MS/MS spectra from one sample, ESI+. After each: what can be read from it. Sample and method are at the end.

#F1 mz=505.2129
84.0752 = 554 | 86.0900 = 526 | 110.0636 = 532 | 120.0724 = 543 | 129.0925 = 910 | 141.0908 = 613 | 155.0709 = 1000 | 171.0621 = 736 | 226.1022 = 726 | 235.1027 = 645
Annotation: By mass alone: 155.0709 C8H11O3+. No formula scored well. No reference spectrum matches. RT = 2.4 min

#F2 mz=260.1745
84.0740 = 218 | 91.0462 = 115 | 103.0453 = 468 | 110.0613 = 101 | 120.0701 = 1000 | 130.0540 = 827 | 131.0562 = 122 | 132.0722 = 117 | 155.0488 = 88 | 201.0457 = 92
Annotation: No formula scored well. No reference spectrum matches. RT = 2.5 min

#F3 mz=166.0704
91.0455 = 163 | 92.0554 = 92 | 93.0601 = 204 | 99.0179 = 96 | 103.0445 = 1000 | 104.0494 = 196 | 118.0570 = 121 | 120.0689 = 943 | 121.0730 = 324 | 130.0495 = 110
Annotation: Precursor loses 2 H2O to 130.0495. No formula scored well. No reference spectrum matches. RT = 2.5 min

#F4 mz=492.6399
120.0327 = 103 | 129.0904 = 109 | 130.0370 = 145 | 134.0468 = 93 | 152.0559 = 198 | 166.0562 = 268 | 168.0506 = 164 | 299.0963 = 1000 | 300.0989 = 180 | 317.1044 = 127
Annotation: No formula scored well. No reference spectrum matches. RT = 2.5 min

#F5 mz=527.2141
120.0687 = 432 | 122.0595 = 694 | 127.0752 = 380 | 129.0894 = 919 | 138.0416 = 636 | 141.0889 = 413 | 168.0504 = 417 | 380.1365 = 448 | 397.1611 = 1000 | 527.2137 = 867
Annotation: No formula scored well. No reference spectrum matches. RT = 2.5 min

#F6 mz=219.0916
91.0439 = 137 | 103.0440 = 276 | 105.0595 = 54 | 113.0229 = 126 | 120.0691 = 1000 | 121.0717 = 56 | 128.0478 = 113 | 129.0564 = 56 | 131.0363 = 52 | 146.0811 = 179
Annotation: By mass alone: 146.0811 C6H12NO3+. Candidate ion formulas, none certain: C15H11N2+, score 0.12. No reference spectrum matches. RT = 2.5 min

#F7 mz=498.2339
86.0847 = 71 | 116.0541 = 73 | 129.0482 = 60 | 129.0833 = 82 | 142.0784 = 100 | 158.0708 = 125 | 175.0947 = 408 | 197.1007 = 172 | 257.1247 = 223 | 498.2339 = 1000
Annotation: By mass alone: 158.0708 C9H8N3+. No formula scored well. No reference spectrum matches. RT = 2.6 min

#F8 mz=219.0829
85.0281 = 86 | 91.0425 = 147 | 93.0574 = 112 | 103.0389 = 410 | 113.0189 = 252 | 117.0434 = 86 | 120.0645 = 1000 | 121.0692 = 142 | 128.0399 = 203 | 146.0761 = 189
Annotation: No formula scored well. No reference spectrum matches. RT = 2.6 min

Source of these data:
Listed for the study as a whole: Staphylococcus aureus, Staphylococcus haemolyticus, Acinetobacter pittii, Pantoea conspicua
MS platform: maXis
This injection: method: C18 reversed phase, positive mode, maXis Impact; material: bacterial isolate extract; extract: 50% methanol
Title: Metabolome vs Metagenome Project
Tags: Bacteria, ISS
Accession: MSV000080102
